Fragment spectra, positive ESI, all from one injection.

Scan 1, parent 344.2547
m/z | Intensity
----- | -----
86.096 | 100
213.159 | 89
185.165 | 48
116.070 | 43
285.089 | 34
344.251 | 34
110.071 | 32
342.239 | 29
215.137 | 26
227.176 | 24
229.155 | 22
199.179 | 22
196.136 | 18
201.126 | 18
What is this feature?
Best ion formula, uncertain: C17H34N3O4+. Estimated probability 0.61. Eluted at 178 s.
Annotated peaks: 344.251 C17H34N3O4+ precursor; 229.155 C11H21N2O3+ (loss of C6H13NO); 227.176 C12H23N2O2+ (loss of C5H11NO2); 213.159 C11H21N2O2+ (loss of C6H13NO2); 185.165 C10H21N2O+ (loss of C7H13NO3); 116.070 C5H10NO2+; 110.071 C5H8N3+; 86.096 C5H12N+

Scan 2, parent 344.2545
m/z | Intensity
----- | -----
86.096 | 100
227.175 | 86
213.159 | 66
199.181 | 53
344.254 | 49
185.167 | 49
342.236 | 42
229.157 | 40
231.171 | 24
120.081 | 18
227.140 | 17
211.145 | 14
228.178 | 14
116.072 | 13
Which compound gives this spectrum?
Tentatively Leu-Ile-Val, CCC(C)C(NC(=O)C(N)CC(C)C)C(=O)NC(C(=O)O)C(C)C or a related isomer (C17H33N3O4, [M+H]+). Estimated probability 0.51. Eluted at 169 s.
Annotated peaks: 344.254 C17H34N3O4+ precursor; 231.171 C11H23N2O3+ (loss of C6H11NO); 229.157 C14H19N3+•; 227.175 C12H23N2O2+ (loss of C5H11NO2); 227.140 C11H19N2O3+ (loss of C6H15NO); 213.159 C11H21N2O2+ (loss of C6H13NO2); 211.145 C11H19N2O2+ (loss of C6H15NO2); 199.181 C11H23N2O+ (loss of C6H11NO3); 120.081 C8H10N+; 86.096 C5H12N+

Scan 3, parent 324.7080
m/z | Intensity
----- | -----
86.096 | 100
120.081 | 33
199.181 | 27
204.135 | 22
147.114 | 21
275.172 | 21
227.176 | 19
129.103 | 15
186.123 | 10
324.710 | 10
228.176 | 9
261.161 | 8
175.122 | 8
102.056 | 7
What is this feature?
By mass alone: 120.081 C8H10N+, 102.056 C4H8NO2+, 86.096 C5H12N+. Formula: undetermined. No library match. Eluted at 174 s.

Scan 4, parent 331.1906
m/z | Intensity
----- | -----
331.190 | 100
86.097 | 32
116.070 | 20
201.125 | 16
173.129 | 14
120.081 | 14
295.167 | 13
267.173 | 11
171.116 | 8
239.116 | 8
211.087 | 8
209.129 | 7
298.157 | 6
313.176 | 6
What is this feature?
Losses from the precursor: CH2O2 + H2O to 267.173. By mass alone: 120.081 C8H10N+, 116.070 C5H10NO2+, 86.097 C5H12N+. Formula: undetermined. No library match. Eluted at 166 s.

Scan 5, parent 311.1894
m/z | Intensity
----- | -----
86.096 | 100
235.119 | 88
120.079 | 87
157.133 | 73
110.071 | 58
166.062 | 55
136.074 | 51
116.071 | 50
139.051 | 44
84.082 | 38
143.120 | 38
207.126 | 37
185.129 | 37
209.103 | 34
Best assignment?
By mass alone: 110.071 C5H8N3+, 86.096 C5H12N+, 84.082 C5H10N+. Formula: undetermined. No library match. Eluted at 171 s.

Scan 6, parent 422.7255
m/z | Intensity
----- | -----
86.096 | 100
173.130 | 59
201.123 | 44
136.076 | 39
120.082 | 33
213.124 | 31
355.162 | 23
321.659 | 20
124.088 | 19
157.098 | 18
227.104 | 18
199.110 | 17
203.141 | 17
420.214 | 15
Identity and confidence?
By mass alone: 136.076 C8H10NO+, 86.096 C5H12N+. Formula: undetermined. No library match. Eluted at 169 s.

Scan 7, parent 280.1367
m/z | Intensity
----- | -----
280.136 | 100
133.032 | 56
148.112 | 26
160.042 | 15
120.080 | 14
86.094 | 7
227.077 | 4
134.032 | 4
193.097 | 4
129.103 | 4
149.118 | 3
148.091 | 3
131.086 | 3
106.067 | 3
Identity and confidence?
By mass alone: 148.112 C10H14N+, 131.086 C10H11+, 129.103 C6H13N2O+, 120.080 C8H10N+. Ranked ion formulas (unconfirmed): C15H22NO2S+ 0.49. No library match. Eluted at 180 s.

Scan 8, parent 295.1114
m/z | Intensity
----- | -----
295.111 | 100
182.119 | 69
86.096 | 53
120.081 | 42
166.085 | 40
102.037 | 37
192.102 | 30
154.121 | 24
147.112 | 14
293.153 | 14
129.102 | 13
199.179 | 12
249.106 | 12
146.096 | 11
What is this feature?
Best ion formula, uncertain: C14H19N2O3S+. A better scan would help confirm this. Eluted at 181 s.

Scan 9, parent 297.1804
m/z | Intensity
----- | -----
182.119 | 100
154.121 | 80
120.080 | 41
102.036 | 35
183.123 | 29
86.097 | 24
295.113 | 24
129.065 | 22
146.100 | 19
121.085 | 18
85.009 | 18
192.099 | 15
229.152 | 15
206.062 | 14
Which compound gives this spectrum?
The ion is C15H25N2O4+. A better scan would help confirm this. Eluted at 180 s.

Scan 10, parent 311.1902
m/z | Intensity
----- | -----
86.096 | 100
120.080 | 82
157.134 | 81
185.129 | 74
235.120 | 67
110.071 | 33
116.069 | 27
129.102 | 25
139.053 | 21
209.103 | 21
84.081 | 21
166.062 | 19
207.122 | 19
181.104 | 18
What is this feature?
By mass alone: 157.134 C8H17N2O+, 129.102 C6H13N2O+, 86.096 C5H12N+, 84.081 C5H10N+. Formula: undetermined. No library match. Eluted at 172 s.

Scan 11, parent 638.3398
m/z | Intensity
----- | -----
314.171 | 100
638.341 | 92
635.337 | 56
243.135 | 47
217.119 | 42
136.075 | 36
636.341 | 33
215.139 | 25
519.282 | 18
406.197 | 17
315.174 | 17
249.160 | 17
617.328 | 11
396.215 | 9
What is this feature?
Likely formula C30H47N5O10 ([M+H]+, ion C30H48N5O10+). Estimated probability 0.75. Eluted at 165 s.
Annotated peaks: 638.341 C30H48N5O10+ precursor; 519.282 C26H39N4O7+ (loss of C4H9NO3); 406.197 C20H28N3O6+; 314.171 C14H24N3O5+; 249.160 C14H21N2O2+; 243.135 C11H19N2O4+; 217.119 C9H17N2O4+; 215.139 C10H19N2O3+; 136.075 C8H10NO+

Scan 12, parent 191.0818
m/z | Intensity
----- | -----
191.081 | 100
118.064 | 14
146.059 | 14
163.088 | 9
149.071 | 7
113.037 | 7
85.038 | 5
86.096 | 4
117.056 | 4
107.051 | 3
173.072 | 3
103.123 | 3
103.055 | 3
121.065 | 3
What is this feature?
The ion is C10H11N2O2+. A better scan would help confirm this. Eluted at 172 s.

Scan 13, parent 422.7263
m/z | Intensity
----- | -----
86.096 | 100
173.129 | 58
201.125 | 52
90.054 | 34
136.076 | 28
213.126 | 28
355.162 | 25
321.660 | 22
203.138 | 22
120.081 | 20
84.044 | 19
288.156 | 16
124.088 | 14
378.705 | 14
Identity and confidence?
By mass alone: 136.076 C8H10NO+, 120.081 C8H10N+, 90.054 C3H8NO2+, 86.096 C5H12N+, 84.044 C4H6NO+. Formula: undetermined. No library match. Eluted at 167 s.

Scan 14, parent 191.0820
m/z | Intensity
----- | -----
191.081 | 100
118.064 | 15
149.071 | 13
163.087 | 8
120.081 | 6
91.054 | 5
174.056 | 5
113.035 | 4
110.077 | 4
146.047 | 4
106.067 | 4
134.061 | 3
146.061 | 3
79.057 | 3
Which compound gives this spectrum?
Best ion formula, uncertain: C10H11N2O2+. Estimated probability 0.74. Eluted at 174 s.
Annotated peaks: 191.081 C10H11N2O2+ precursor; 174.056 C10H8NO2+ (loss of NH3); 163.087 C9H11N2O+ (loss of CO); 149.071 C8H9N2O+ (loss of C2H2O); 146.047 C8H6N2O+•; 134.061 C8H8NO+ (loss of C2H3NO); 120.081 C8H10N+ (loss of C2HNO2); 118.064 C8H8N+ (loss of C2H3NO2); 113.035 C4H5N2O2+ (loss of C6H6); 91.054 C7H7+ (loss of C3H4N2O2)

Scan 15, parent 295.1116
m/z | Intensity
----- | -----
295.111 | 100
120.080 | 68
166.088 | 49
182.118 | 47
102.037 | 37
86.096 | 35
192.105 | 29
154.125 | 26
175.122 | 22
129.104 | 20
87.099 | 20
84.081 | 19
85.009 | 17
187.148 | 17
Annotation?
Likely formula C14H18N2O3S ([M+H]+, ion C14H19N2O3S+). Eluted at 182 s.

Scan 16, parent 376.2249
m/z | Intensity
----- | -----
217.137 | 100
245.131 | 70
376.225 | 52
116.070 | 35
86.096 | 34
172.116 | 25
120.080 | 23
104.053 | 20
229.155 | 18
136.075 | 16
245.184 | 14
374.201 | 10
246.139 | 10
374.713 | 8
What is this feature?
Best ion formula, uncertain: C20H30N3O4+. A better scan would help confirm this. Estimated probability 0.64. Eluted at 180 s.
Annotated peaks: 376.225 C20H30N3O4+ precursor; 245.131 C19H17+ (loss of CH13N3O4); 229.155 C11H21N2O3+ (loss of C9H9NO); 136.075 C8H10NO+; 120.080 C8H10N+; 116.070 C5H10NO2+; 86.096 C5H12N+
Candidates for C20H29N3O4 [M+H]+, with the chance of each: Ile-Phe-Pro, CCC(C)C(N)C(=O)NC(Cc1ccccc1)C(=O)N1CCCC1C(=O)O 0.08; Leu-Phe-Pro, CC(C)CC(N)C(=O)NC(Cc1ccccc1)C(=O)N1CCCC1C(=O)O 0.07; Phe-Leu-Pro, CC(C)CC(NC(=O)C(N)Cc1ccccc1)C(=O)N1CCCC1C(=O)O 0.05; Phe-Ile-Pro, CCC(C)C(NC(=O)C(N)Cc1ccccc1)C(=O)N1CCCC1C(=O)O 0.05; Phe-Pro-Ile, CCC(C)C(NC(=O)C1CCCN1C(=O)C(N)Cc1ccccc1)C(=O)O 0.04; something else 0.71

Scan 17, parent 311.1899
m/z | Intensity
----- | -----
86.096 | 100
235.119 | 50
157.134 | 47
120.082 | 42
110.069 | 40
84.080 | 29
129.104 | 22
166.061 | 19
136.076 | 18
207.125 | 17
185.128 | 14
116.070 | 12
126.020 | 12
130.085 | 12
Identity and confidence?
By mass alone: 157.134 C8H17N2O+, 136.076 C8H10NO+, 86.096 C5H12N+. Formula: undetermined. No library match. Eluted at 174 s.

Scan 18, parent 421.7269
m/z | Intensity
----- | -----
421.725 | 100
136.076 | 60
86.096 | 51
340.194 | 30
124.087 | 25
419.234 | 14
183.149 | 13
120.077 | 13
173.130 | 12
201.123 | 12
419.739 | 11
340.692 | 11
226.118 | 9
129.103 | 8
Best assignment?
By mass alone: 136.076 C8H10NO+, 129.103 C6H13N2O+, 124.087 C6H10N3+, 86.096 C5H12N+. Formula: undetermined. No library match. Eluted at 172 s.

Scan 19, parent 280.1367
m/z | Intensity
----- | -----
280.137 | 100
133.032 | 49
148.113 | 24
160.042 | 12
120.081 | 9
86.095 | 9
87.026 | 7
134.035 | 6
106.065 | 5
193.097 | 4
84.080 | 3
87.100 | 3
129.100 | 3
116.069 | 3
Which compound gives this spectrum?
By mass alone: 120.081 C8H10N+, 106.065 C7H8N+, 84.080 C5H10N+. Formula: undetermined. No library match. Eluted at 181 s.

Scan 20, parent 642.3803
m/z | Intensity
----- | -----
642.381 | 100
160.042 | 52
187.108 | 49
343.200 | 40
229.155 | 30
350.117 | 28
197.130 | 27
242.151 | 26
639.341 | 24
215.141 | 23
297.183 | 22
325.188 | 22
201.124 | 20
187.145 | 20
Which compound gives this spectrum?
Likely formula C29H51N7O9 ([M+H]+, ion C29H52N7O9+). A better scan would help confirm this. Estimated probability 0.73. Eluted at 177 s.
Annotated peaks: 642.381 C29H52N7O9+ precursor; 343.200 C20H27N2O3+; 325.188 C15H25N4O4+; 297.183 C16H21N6+; 229.155 C11H21N2O3+; 215.141 C13H17N3+•; 201.124 C9H17N2O3+; 187.145 C9H19N2O2+; 187.108 C8H15N2O3+

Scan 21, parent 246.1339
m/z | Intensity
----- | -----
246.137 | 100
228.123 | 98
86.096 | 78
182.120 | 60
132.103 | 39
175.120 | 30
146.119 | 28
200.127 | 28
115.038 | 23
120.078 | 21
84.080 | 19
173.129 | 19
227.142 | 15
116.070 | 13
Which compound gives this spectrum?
Losses from the precursor: H2O to 228.123, C6H10O5 to 84.080. By mass alone: 116.070 C5H10NO2+, 115.038 C5H7O3+, 86.096 C5H12N+, 84.080 C5H10N+. Formula: undetermined. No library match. Eluted at 163 s.

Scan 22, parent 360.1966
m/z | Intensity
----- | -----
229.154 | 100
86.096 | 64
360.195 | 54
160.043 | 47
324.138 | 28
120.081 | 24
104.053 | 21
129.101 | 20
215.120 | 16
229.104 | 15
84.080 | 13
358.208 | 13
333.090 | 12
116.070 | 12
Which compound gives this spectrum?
Likely formula C16H29N3O4S ([M+H]+, ion C16H30N3O4S+). A better scan would help confirm this. Estimated probability 0.80. Eluted at 182 s.
Annotated peaks: 360.195 C16H30N3O4S+ precursor; 229.154 C11H21N2O3+ (loss of C5H9NOS); 229.104 C15H17S+ (loss of CH13N3O4); 215.120 C10H19N2OS+ (loss of C6H11NO3); 160.043 C6H10NO2S+; 120.081 C8H10N+; 116.070 C5H10NO2+; 104.053 C4H10NS+; 86.096 C5H12N+; 84.080 C5H10N+

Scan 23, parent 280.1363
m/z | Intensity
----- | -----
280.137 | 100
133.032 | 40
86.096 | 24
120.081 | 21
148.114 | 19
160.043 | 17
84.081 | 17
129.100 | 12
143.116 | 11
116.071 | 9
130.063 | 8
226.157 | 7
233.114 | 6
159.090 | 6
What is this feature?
Best ion formula, uncertain: C15H22NO2S+. Estimated probability 0.62. Eluted at 178 s.
Annotated peaks: 280.137 C15H22NO2S+ precursor; 160.043 C6H10NO2S+ (loss of C9H12); 133.032 C5H9O2S+ (loss of C10H13N); 120.081 C8H10N+ (loss of C7H12O2S); 116.071 C5H10NO2+ (loss of C10H12S); 86.096 C5H12N+ (loss of C10H10O2S); 84.081 C5H10N+ (loss of C10H12O2S)

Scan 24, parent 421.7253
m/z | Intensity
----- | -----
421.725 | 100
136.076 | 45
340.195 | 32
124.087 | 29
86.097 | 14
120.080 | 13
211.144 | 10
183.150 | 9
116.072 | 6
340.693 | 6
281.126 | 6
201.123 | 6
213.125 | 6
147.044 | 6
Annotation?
By mass alone: 136.076 C8H10NO+, 120.080 C8H10N+, 86.097 C5H12N+. Formula: undetermined. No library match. Eluted at 175 s.

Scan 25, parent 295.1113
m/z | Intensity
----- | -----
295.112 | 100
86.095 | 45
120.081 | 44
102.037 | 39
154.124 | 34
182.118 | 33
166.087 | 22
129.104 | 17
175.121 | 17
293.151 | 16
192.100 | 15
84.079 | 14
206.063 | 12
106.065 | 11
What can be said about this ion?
Best ion formula, uncertain: C14H19N2O3S+. A better scan would help confirm this. Eluted at 177 s.

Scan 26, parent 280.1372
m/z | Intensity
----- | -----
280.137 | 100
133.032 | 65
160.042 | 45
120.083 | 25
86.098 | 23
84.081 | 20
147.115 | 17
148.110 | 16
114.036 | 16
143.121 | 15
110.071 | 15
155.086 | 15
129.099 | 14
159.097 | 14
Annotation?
By mass alone: 110.071 C5H8N3+, 84.081 C5H10N+. Formula: undetermined. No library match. Eluted at 179 s.

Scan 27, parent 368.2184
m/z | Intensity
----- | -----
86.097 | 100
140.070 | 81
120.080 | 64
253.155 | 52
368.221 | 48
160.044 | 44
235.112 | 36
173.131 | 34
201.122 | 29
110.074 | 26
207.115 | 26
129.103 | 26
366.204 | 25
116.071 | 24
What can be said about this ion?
Best ion formula, uncertain: C18H30N3O5+. A better scan would help confirm this. Eluted at 177 s.

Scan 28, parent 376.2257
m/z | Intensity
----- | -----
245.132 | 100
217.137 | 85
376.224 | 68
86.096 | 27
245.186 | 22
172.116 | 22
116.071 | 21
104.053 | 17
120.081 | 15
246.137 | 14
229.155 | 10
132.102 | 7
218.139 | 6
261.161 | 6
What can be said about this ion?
By mass alone: 120.081 C8H10N+, 116.071 C5H10NO2+, 86.096 C5H12N+. Ranked ion formulas (unconfirmed): C17H34N3O4S+ 0.18. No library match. Eluted at 181 s.

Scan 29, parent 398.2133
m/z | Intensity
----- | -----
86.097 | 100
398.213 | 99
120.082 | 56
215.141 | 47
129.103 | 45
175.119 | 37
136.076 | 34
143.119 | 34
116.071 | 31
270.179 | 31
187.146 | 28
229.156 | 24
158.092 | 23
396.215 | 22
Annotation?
By mass alone: 158.092 C6H12N3O2+, 136.076 C8H10NO+, 120.082 C8H10N+, 116.071 C5H10NO2+, 86.097 C5H12N+. Formula: undetermined. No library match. Eluted at 183 s.

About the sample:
Species: Mus musculus
Acquired on: maXis
Material: feces
Treatment: high-fat diet
Health: NASH, obesity, HCC, ABX
Strain: C57Bl/6
Method: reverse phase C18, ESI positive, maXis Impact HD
Time: 11 months
Antibiotics: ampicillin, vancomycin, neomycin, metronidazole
Extract: ethanol-water (9:1)
Title: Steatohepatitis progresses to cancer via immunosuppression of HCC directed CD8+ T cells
